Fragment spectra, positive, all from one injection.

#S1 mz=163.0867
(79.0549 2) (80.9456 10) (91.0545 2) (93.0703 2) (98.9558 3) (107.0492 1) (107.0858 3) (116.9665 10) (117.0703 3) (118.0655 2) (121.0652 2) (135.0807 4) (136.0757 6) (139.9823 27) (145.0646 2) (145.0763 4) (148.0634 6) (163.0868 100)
Best ion formula, uncertain: C9H11N2O+. tR 143 s.

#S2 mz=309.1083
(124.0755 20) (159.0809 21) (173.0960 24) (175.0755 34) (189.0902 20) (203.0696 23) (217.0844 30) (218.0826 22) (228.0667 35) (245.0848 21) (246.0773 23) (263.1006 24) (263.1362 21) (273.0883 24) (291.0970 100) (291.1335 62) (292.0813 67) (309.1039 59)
Ion C14H17N2O6+, likely [M+H]+ of C14H16N2O6; structure open. A better scan would help confirm this. tR 144 s.
Peaks:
  124.0755 C7H10NO+ loss of C7H7NO5
  159.0809 C11H11O+ loss of C3H6N2O5
  173.0960 C12H13O+ loss of C2H4N2O5
  175.0755 C11H11O2+ loss of C3H6N2O4
  218.0826 C12H12NO3+ loss of C2H5NO3
  228.0667 C13H10NO3+ loss of CH7NO3
  246.0773 C13H12NO4+ loss of CH5NO2
  273.0883 C14H13N2O4+ loss of 2 H2O

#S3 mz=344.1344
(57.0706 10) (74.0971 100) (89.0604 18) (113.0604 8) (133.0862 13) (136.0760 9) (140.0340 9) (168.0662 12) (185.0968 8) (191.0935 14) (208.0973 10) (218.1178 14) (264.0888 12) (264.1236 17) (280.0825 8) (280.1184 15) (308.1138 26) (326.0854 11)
Best ion formula, uncertain: C15H22NO8+. tR 145 s.
Peaks:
  57.0706 C4H9+
  74.0971 C4H12N+
  89.0604 C4H9O2+
  113.0604 C6H9O2+
  133.0862 C6H13O3+
  136.0760 C8H10NO+
  140.0340 C6H6NO3+
  168.0662 C8H10NO3+ loss of C7H12O5
  185.0968 C13H13O+ loss of C2H9NO7
  208.0973 C11H14NO3+ loss of C4H8O5
  218.1178 C13H16NO2+ loss of C2H6O6
  264.1236 C14H18NO4+ loss of CH4O4
  280.0825 C13H14NO6+ loss of C2H8O2
  280.1184 C14H18NO5+ loss of CH2O2 + H2O
  308.1138 C15H18NO6+ loss of 2 H2O

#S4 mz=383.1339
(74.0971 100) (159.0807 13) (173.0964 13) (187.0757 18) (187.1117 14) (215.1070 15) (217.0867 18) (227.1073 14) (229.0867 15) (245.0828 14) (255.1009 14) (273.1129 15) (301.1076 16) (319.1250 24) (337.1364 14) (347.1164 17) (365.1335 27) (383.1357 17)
Ion C18H23O9+, likely [M+H]+ of C18H22O9; structure open. tR 146 s.
Peaks:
  159.0807 C11H11O+
  173.0964 C12H13O+
  187.0757 C12H11O2+ loss of C6H12O7
  187.1117 C13H15O+ loss of C5H8O8
  215.1070 C14H15O2+ loss of C4H8O7
  217.0867 C13H13O3+ loss of C5H10O6
  227.1073 C15H15O2+ loss of C3H8O7
  229.0867 C14H13O3+ loss of C4H10O6
  273.1129 C16H17O4+ loss of C2H6O5
  301.1076 C17H17O5+ loss of CH6O4
  383.1357 C18H23O9+ precursor

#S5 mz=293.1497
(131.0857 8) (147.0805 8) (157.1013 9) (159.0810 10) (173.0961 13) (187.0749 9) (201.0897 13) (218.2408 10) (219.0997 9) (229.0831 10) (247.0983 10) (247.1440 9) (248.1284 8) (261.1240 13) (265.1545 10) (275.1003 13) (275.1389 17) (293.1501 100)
The ion is C15H21N2O4+. tR 148 s.
Peaks:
  131.0857 C10H11+ loss of C5H10N2O4
  147.0805 C10H11O+ loss of C5H10N2O3
  157.1013 C12H13+ loss of C3H8N2O4
  159.0810 C11H11O+ loss of C4H10N2O3
  173.0961 C12H13O+ loss of C3H8N2O3
  247.1440 C14H19N2O2+ loss of CH2O2
  248.1284 C14H18NO3+ loss of CH3NO
  261.1240 C14H17N2O3+ loss of CH4O
  293.1501 C15H21N2O4+ precursor

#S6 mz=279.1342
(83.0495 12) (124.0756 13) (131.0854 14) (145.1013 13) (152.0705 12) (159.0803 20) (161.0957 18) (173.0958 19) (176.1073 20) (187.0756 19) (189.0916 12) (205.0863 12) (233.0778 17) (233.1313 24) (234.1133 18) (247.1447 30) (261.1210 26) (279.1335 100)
Ion C14H19N2O4+, likely [M+H]+ of C14H18N2O4; structure open. A better scan would help confirm this. tR 148 s.
Possible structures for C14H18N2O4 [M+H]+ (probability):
  10% C=CCC1(C(C)C#CC(C)O)C(=O)NC(=O)N(C)C1=O
  90% none of these
Peaks:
  83.0495 C5H7O+ loss of C9H12N2O3
  124.0756 C7H10NO+ loss of C7H9NO3
  131.0854 C10H11+ loss of C4H8N2O4
  145.1013 C11H13+ loss of C3H6N2O4
  152.0705 C8H10NO2+ loss of C6H9NO2
  159.0803 C11H11O+ loss of C3H8N2O3
  161.0957 C11H13O+ loss of C3H6N2O3
  173.0958 C12H13O+ loss of C2H6N2O3
  176.1073 C11H14NO+ loss of C3H5NO3
  187.0756 C12H11O2+ loss of C2H8N2O2
  189.0916 C12H13O2+ loss of C2H6N2O2
  205.0863 C12H13O3+ loss of C2H6N2O
  234.1133 C13H16NO3+ loss of CH3NO
  279.1335 C14H19N2O4+ precursor

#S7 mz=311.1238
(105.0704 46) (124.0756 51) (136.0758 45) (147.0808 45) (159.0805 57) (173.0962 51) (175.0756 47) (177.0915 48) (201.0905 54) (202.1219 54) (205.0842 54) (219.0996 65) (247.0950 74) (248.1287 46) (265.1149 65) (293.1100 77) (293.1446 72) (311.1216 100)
Ion C14H19N2O6+, likely [M+H]+ of C14H18N2O6; structure open. A better scan would help confirm this. tR 150 s.
Peaks:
  105.0704 C8H9+
  124.0756 C7H10NO+ loss of C7H9NO5
  136.0758 C8H10NO+ loss of C6H9NO5
  147.0808 C10H11O+ loss of C4H8N2O5
  159.0805 C11H11O+ loss of C3H8N2O5
  173.0962 C12H13O+ loss of C2H6N2O5
  175.0756 C11H11O2+ loss of C3H8N2O4
  177.0915 C11H13O2+ loss of C3H6N2O4
  311.1216 C14H19N2O6+ precursor

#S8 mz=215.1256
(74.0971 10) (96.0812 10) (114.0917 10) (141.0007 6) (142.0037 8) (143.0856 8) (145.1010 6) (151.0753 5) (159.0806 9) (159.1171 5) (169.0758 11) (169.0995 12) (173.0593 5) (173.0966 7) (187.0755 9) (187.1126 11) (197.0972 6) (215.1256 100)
The ion is C9H20NaO4+. This ion alone may not settle the call. tR 150 s.

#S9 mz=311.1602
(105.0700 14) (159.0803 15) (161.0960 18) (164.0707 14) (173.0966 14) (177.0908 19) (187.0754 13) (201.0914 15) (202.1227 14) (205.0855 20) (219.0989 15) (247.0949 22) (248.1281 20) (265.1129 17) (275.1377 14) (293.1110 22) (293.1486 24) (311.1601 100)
Best ion formula, uncertain: C15H23N2O5+. This ion alone may not settle the call. tR 151 s.
Peaks:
  105.0700 C8H9+
  159.0803 C11H11O+ loss of C4H12N2O4
  161.0960 C11H13O+ loss of C4H10N2O4
  164.0707 C9H10NO2+ loss of C6H13NO3
  173.0966 C12H13O+ loss of C3H10N2O4
  177.0908 C11H13O2+ loss of C4H10N2O3
  187.0754 C12H11O2+ loss of C3H12N2O3
  201.0914 C13H13O2+ loss of C2H10N2O3
  202.1227 C13H16NO+ loss of C2H7NO4
  219.0989 C8H15N2O5+ loss of C7H8
  248.1281 C14H18NO3+ loss of CH5NO2
  311.1601 C15H23N2O5+ precursor

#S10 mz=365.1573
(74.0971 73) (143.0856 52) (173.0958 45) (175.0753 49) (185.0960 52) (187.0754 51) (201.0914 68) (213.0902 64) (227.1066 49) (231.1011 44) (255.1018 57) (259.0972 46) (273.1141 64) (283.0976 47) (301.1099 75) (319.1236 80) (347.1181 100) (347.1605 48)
Probably not a sample metabolite as such: calcium adduct ion, CaC17H29N2O2S+. tR 151 s.

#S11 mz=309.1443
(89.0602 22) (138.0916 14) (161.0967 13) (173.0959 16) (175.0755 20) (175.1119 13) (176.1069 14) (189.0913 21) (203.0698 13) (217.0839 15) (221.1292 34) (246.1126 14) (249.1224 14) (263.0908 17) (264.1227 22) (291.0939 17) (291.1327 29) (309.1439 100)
Best ion formula, uncertain: C15H21N2O5+. tR 151 s.
Peaks:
  89.0602 C4H9O2+
  138.0916 C8H12NO+ loss of C7H9NO4
  161.0967 C11H13O+ loss of C4H8N2O4
  173.0959 C12H13O+ loss of C3H8N2O4
  175.0755 C11H11O2+ loss of C4H10N2O3
  175.1119 C12H15O+ loss of C3H6N2O4
  176.1069 C11H14NO+ loss of C4H7NO4
  189.0913 C12H13O2+ loss of C3H8N2O3
  221.1292 C12H17N2O2+ loss of C3H4O3
  246.1126 C14H16NO3+ loss of CH5NO2
  309.1439 C15H21N2O5+ precursor

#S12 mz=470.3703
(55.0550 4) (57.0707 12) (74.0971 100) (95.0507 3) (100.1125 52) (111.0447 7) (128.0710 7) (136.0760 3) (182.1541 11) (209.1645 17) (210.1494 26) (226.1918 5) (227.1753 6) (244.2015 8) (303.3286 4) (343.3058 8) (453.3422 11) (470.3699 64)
Ion C24H48N5O4+, likely [M+H]+ of C24H47N5O4; structure open. tR 152 s.
Peaks:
  57.0707 C4H9+
  74.0971 C4H12N+
  100.1125 C6H14N+
  111.0447 C6H7O2+
  128.0710 C6H10NO2+
  182.1541 C11H20NO+
  210.1494 C12H20NO2+
  226.1918 C12H24N3O+
  227.1753 C12H23N2O2+
  470.3699 C24H48N5O4+ precursor

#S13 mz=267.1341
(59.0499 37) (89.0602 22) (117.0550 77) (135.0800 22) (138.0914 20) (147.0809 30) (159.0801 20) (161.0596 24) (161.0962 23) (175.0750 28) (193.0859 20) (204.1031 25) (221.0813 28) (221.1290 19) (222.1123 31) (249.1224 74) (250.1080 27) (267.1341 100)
Best ion formula, uncertain: C13H19N2O4+. tR 153 s.
Peaks:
  59.0499 C3H7O+
  89.0602 C4H9O2+ loss of C9H10N2O2
  117.0550 C5H9O3+ loss of C8H10N2O
  135.0800 C9H11O+ loss of C4H8N2O3
  138.0914 C8H12NO+ loss of C5H7NO3
  147.0809 C10H11O+ loss of C3H8N2O3
  159.0801 C11H11O+ loss of C2H8N2O3
  161.0596 C10H9O2+ loss of C3H10N2O2
  161.0962 C11H13O+ loss of C2H6N2O3
  175.0750 C11H11O2+ loss of C2H8N2O2
  193.0859 C11H13O3+ loss of C2H6N2O
  204.1031 C12H14NO2+ loss of CH5NO2
  221.0813 C12H13O4+ loss of CH6N2
  221.1290 C12H17N2O2+ loss of CH2O2
  222.1123 C12H16NO3+ loss of CH3NO
  250.1080 C13H16NO4+ loss of NH3
  267.1341 C13H19N2O4+ precursor

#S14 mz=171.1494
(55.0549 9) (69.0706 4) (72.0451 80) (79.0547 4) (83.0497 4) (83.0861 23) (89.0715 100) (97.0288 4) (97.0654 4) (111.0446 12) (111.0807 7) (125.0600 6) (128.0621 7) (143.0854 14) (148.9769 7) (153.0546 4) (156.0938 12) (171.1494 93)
Ion C9H19N2O+, likely [M+H]+ of C9H18N2O; structure open. tR 155 s.
Possible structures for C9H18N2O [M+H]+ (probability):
  23% 3-Cyclohexyl-1,1-dimethylurea, CN(C)C(=O)NC1CCCCC1
  77% none of these
Peaks:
  55.0549 C4H7+ loss of C5H12N2O
  72.0451 C3H6NO+ loss of C6H13N
  83.0497 C5H7O+ loss of C4H12N2
  83.0861 C6H11+ loss of C3H8N2O
  89.0715 C3H9N2O+ loss of C6H10
  97.0654 C6H9O+ loss of C3H10N2
  111.0807 C7H11O+ loss of C2H8N2
  171.1494 C9H19N2O+ precursor

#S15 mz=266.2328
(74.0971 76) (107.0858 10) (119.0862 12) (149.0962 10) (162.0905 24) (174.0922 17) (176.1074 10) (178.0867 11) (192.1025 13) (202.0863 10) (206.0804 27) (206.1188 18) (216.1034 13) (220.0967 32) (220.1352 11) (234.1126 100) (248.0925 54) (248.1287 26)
Best ion formula, uncertain: C13H32NO4+. This spectrum alone may not be enough to confirm it. Much of the strong signal is not assigned to this ion. tR 156 s.

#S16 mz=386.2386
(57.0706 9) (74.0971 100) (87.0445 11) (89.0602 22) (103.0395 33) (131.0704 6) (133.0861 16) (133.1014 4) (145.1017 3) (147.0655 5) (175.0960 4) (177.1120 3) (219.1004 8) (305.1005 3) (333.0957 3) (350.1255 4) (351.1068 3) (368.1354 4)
Best ion formula, uncertain: C16H36NO9+. tR 158 s.
Peaks:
  57.0706 C4H9+
  87.0445 C4H7O2+
  89.0602 C4H9O2+
  103.0395 C4H7O3+
  131.0704 C6H11O3+
  133.0861 C6H13O3+
  133.1014 C10H13+
  147.0655 C6H11O4+

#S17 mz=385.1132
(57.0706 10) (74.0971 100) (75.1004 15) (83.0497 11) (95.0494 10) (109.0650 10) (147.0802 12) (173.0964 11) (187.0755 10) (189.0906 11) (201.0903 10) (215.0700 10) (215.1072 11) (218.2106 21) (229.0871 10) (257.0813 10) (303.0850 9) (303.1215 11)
Best ion formula, uncertain: C17H21O10+. A better scan would help confirm this. Much of the strong signal is not assigned to this ion. tR 158 s.

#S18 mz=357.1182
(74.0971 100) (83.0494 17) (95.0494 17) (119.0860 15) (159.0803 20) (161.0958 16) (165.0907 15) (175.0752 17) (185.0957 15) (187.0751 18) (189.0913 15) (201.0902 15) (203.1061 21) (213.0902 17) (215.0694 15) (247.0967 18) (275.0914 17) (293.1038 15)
Best ion formula, uncertain: C16H21O9+. tR 160 s.
Possible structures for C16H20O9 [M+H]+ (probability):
  20% Veranisatin B, COC(=O)C1(O)C2CC3(C(C)CCC3(O)C13COC3=O)C(O)C(=O)O2
  80% none of these
Peaks:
  83.0494 C5H7O+
  95.0494 C6H7O+
  119.0860 C9H11+
  159.0803 C11H11O+ loss of C5H10O8
  161.0958 C11H13O+ loss of C5H8O8
  165.0907 C10H13O2+ loss of C6H8O7
  175.0752 C11H11O2+ loss of C5H10O7
  187.0751 C12H11O2+ loss of C4H10O7
  189.0913 C12H13O2+ loss of C4H8O7
  247.0967 C14H15O4+ loss of C2H6O5
  275.0914 C15H15O5+ loss of CH6O4
  293.1038 C15H17O6+ loss of CH2O2 + H2O

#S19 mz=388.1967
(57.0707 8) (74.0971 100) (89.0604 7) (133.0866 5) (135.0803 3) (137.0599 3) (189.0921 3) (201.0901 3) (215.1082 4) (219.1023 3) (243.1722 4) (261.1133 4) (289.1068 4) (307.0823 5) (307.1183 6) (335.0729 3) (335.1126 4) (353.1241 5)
Best ion formula, uncertain: C18H30NO8+. This spectrum alone may not be enough to confirm it. tR 161 s.
Peaks:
  57.0707 C4H9+
  89.0604 C4H9O2+
  133.0866 C6H13O3+
  307.1183 C16H19O6+ loss of C2H11NO2

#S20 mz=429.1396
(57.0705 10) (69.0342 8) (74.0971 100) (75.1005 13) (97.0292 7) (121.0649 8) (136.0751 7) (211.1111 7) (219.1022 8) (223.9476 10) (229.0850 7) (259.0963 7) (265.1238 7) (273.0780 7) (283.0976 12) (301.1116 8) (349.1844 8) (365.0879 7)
By mass alone: 121.0649 C8H9O+, 97.0292 C5H5O2+, 74.0971 C4H12N+, 69.0342 C4H5O+, 57.0705 C4H9+. No formula scored well. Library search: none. tR 162 s.

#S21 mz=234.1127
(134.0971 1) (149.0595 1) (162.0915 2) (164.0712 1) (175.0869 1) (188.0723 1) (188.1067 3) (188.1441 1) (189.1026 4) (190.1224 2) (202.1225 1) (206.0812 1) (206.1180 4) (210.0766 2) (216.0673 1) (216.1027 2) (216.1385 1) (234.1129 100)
The ion is C13H16NO3+. tR 163 s.
Peaks:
  134.0971 C9H12N+ loss of C4H4O3
  149.0595 C9H9O2+ loss of C4H7NO
  162.0915 C10H12NO+ loss of C3H4O2
  164.0712 C9H10NO2+ loss of C4H6O
  188.1067 C12H14NO+ loss of CH2O2
  190.1224 C12H16NO+ loss of CO2
  206.0812 C11H12NO3+ loss of C2H4
  206.1180 C12H16NO2+ loss of CO
  216.1027 C13H14NO2+ loss of H2O
  234.1129 C13H16NO3+ precursor

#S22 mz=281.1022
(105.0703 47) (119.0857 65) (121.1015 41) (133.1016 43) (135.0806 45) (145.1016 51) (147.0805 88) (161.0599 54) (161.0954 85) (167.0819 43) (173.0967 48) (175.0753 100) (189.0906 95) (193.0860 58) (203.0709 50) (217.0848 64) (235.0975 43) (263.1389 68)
Ion C14H17O6+, likely [M+H]+ of C14H16O6; structure open. tR 165 s.
Possible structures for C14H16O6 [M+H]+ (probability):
  12% CC12COC(=O)C1(O)C1CC3(CC(=O)O1)C2=CCC3O
  5% CC12OC3(C)C4C(=O)OC1C1(C)OC4(C)C3C(=O)OC21
  5% CC12OC3(C)C4OC(=O)C1C1(C)OC4(C)C3C(=O)OC21
  78% none of these
Peaks:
  105.0703 C8H9+ loss of C6H8O6
  119.0857 C9H11+ loss of C5H6O6
  121.1015 C9H13+ loss of C5H4O6
  133.1016 C10H13+ loss of C4H4O6
  135.0806 C9H11O+ loss of C5H6O5
  145.1016 C11H13+ loss of C3H4O6
  147.0805 C10H11O+ loss of C4H6O5
  161.0599 C10H9O2+ loss of C4H8O4
  173.0967 C12H13O+ loss of C2H4O5
  175.0753 C11H11O2+ loss of C3H6O4
  193.0860 C11H13O3+ loss of C3H4O3
  203.0709 C12H11O3+ loss of C2H6O3
  235.0975 C13H15O4+ loss of CH2O2

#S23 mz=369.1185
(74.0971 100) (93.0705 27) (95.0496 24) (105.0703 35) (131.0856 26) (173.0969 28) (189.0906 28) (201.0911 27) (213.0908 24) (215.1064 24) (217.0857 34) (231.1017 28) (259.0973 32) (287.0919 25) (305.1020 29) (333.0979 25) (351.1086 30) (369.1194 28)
Ion C17H21O9+, likely [M+H]+ of C17H20O9; structure open. tR 165 s.
Peaks:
  93.0705 C7H9+
  95.0496 C6H7O+
  105.0703 C8H9+
  131.0856 C10H11+
  173.0969 C12H13O+ loss of C5H8O8
  201.0911 C13H13O2+ loss of C4H8O7
  213.0908 C14H13O2+ loss of C3H8O7
  215.1064 C14H15O2+ loss of C3H6O7
  217.0857 C13H13O3+ loss of C4H8O6
  231.1017 C14H15O3+ loss of C3H6O6
  259.0973 C15H15O4+ loss of C2H6O5
  287.0919 C16H15O5+ loss of CH6O4
  305.1020 C16H17O6+ loss of CH2O2 + H2O
  333.0979 C17H17O7+ loss of 2 H2O
  351.1086 C17H19O8+ loss of H2O
  369.1194 C17H21O9+ precursor

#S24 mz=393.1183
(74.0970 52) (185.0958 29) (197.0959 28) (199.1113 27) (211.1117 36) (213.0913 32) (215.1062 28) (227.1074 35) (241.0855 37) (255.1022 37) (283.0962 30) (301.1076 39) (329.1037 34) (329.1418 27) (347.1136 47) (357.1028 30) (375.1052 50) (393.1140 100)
Best ion formula, uncertain: C19H21O9+. A better scan would help confirm this. tR 166 s.
Peaks:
  185.0958 C13H13O+
  197.0959 C14H13O+ loss of C5H8O8
  211.1117 C15H15O+ loss of C4H6O8
  213.0913 C14H13O2+ loss of C5H8O7
  227.1074 C15H15O2+ loss of C4H6O7
  255.1022 C16H15O3+ loss of C3H6O6
  301.1076 C17H17O5+ loss of C2H4O4
  329.1037 C18H17O6+ loss of CH2O2 + H2O
  347.1136 C18H19O7+ loss of CH2O2

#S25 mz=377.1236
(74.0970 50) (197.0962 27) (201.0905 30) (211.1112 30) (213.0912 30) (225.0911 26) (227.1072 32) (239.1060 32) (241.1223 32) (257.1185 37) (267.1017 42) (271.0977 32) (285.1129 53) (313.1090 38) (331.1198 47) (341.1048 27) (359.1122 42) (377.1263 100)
Ion C19H21O8+, likely [M+H]+ of C19H20O8; structure open. tR 168 s.
Peaks:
  197.0962 C14H13O+ loss of C5H8O7
  213.0912 C14H13O2+ loss of C5H8O6
  225.0911 C15H13O2+ loss of C4H8O6
  227.1072 C15H15O2+ loss of C4H6O6
  241.1223 C16H17O2+ loss of C3H4O6
  257.1185 C16H17O3+ loss of C3H4O5
  267.1017 C17H15O3+ loss of C2H6O5
  271.0977 C16H15O4+ loss of C3H6O4
  285.1129 C17H17O4+ loss of C2H4O4
  313.1090 C18H17O5+ loss of CH2O2 + H2O
  331.1198 C18H19O6+ loss of CH2O2
  377.1263 C19H21O8+ precursor

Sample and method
Source given for the study: environmental samples
Mass spectrometer: Q Exactive HF
Preparation in this study: Seawater DOM solid-phase extracted on PPL cartridges; LC-MS/MS in positive mode on a Q Exactive HF.
Extract: PPL solid-phase extraction
Method: LC-MS/MS positive mode, Q Exactive HF
Material: seawater dissolved organic matter
Setting: incubation experiment E1
Study: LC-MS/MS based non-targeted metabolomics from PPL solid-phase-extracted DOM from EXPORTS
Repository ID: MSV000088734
